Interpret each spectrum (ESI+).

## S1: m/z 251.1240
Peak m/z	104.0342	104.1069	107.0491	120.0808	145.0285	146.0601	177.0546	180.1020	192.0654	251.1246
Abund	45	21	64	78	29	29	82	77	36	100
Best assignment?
Low-mass fragments fit 104.1069 C5H14NO+, 104.0342 C3H6NO3+. Formula: undetermined. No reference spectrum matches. It comes off at 120 s.

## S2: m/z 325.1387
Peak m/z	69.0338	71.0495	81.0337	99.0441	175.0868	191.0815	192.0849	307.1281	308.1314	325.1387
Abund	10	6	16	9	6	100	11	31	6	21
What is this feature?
[M+H]+ of C15H20N2O6, probably Quinoxalinedione + 2Methyl +, Cc1cc2[nH]c(=O)c(=O)n(CC(O)C(O)C(O)CO)c2cc1C. Class: Diazanaphthalenes. (p = 0.83). It comes off at 120 s.
Chance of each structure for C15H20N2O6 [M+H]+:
- Quinoxalinedione + 2Methyl +, Cc1cc2[nH]c(=O)c(=O)n(CC(O)C(O)C(O)CO)c2cc1C 0.83
- none of these 0.17
Fragment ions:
- 325.1387 C15H21N2O6+ (precursor)
- 307.1281 C15H19N2O5+ (H2O lost)
- 191.0815 C10H11N2O2+ from *n1c(=O)c(=O)[nH]c2cc(C)c(C)cc21
- 175.0868 C10H11N2O+ (C5H10O5 lost)
- 99.0441 C5H7O2+
- 81.0337 C5H5O+
- 71.0495 C4H7O+
- 69.0338 C4H5O+

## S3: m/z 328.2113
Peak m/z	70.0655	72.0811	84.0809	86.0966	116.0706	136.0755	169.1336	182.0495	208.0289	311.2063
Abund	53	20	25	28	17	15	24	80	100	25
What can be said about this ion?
Ion formula probably C17H30NO5+. The call may need more than this one scan. It comes off at 120 s.

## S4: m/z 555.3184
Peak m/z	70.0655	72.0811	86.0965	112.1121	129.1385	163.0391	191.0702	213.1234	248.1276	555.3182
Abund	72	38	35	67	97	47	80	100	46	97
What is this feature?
Ion formula probably C30H43N4O6+. (p = 0.59). It comes off at 120 s.
Chance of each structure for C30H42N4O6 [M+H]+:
- COc1ccc(C=CC(=O)N(CCCN)CCCCN(CCCN)C(=O)C=Cc2ccc(O)c(O)c2)cc1OC (in silico) 0.07
- COc1ccc(C=CC(=O)NCCCNCCCCNCCCNC(=O)C=Cc2ccc(O)c(O)c2)cc1OC (in silico) 0.03
- none of these 0.90
Fragment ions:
- 555.3182 C30H43N4O6+ (precursor)
- 248.1276 C14H18NO3+
- 213.1234 C10H17N2O3+
- 191.0702 C11H11O3+
- 163.0391 C9H7O3+
- 129.1385 C7H17N2+
- 112.1121 C7H14N+
- 86.0965 C5H12N+
- 72.0811 C4H10N+
- 70.0655 C4H8N+

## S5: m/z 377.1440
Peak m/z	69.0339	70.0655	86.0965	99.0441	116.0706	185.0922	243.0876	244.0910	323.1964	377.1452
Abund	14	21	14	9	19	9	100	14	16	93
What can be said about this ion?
[M+H]+ of C17H20N4O6, probably Riboflavin, Cc1cc2nc3c(=O)[nH]c(=O)nc-3n(CC(O)C(O)C(O)CO)c2cc1C. Class: Pteridines and derivatives. (p = 0.80). It comes off at 121 s.
Chance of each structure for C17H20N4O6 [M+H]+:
- Riboflavin, Cc1cc2nc3c(=O)[nH]c(=O)nc-3n(CC(O)C(O)C(O)CO)c2cc1C 0.80
- Cc1cc2nc3[nH]c(=O)n(CC(O)C(O)C(O)CO)c(=O)c3nc2cc1C 0.04
- none of these 0.16
Fragment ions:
- 377.1452 C17H21N4O6+ (precursor)
- 185.0922 C8H13N2O3+ (C9H8N2O3 lost)
- 116.0706 C5H10NO2+
- 99.0441 C5H7O2+
- 86.0965 C5H12N+
- 70.0655 C4H8N+
- 69.0339 C4H5O+

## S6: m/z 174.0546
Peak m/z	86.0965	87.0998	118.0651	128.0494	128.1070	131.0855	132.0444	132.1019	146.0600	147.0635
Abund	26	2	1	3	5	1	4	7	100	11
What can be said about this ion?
C10H8NO2+; most likely C10H7NO2 as [M+H]+. No structure assigned. (p = 0.70). It comes off at 122 s.
Chance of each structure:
- N-Phenylmaleimide, O=C1C=CC(=O)N1c1ccccc1 as [M+H]+ 0.09
- (2-oxo-2,3-dihydro-1H-indol-3-yl)acetic acid, O=C(O)CC1C(O)=Nc2ccccc21 as [M+H-H2O]+ 0.06
- none of these 0.85
Fragment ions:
- 146.0600 C9H8NO+ (CO lost)
- 132.0444 C8H6NO+ (C2H2O lost)

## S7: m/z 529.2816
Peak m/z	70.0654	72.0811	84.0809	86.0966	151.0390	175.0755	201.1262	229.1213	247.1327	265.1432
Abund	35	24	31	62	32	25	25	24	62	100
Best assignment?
The ion at 265.1432 would be the monomer if this is a proton-bound dimer. Low-mass fragments fit 86.0966 C5H12N+, 84.0809 C5H10N+, 72.0811 C4H10N+, 70.0654 C4H8N+. Formula: undetermined. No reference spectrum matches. It comes off at 122 s.

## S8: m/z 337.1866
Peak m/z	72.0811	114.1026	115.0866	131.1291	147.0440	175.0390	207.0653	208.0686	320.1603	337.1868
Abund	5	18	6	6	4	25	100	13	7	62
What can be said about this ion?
[M+H]+ of C16H24N4O4; best candidate, uncertain: Sinapoylagmatine, COc1cc(C=CC(=O)NCCCCN=C(N)N)cc(OC)c1O. (p = 0.64). It comes off at 122 s.
Chance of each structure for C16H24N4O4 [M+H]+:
- Sinapoylagmatine, COc1cc(C=CC(=O)NCCCCN=C(N)N)cc(OC)c1O 0.64
- none of these 0.36
Fragment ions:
- 337.1868 C16H25N4O4+ (precursor)
- 320.1603 C16H22N3O4+ (NH3 lost)
- 207.0653 C11H11O4+ (C5H14N4 lost)
- 175.0390 C10H7O3+ (C6H18N4O lost)
- 147.0440 C9H7O2+ (C7H18N4O2 lost)
- 131.1291 C5H15N4+
- 115.0866 C5H11N2O+
- 114.1026 C5H12N3+
- 72.0811 C4H10N+

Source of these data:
Organism: Mus musculus
Acquired on: Q Exactive
Study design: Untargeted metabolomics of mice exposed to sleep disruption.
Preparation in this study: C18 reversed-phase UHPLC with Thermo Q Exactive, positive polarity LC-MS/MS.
Strain: C57BL/6N
Method: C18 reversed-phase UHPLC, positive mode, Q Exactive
Treatment: sleep disruption (group not specified)
Study: ONR MouseStudy
Keywords: Sleep disruption
